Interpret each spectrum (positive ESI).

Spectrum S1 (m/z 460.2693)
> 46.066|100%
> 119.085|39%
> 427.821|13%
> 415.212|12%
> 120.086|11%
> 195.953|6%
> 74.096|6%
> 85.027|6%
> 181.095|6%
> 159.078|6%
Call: Neutral losses: C2H7N to 415.212. Fragments with one fitting formula: 119.085 C9H11+, 74.096 C4H12N+, 46.066 C2H8N+. No confident formula. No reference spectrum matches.

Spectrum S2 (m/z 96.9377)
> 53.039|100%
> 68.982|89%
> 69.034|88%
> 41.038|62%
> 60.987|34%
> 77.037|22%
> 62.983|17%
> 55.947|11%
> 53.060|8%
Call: No confident formula. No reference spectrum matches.

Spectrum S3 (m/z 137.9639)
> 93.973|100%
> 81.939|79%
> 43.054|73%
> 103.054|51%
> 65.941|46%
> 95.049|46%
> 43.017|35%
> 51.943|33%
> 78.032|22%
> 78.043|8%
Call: Neutral losses: CO2 to 93.973. No confident formula. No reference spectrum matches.

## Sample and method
Species: Homo sapiens
Acquired on: 6545 Q-TOF LC/MS
Study: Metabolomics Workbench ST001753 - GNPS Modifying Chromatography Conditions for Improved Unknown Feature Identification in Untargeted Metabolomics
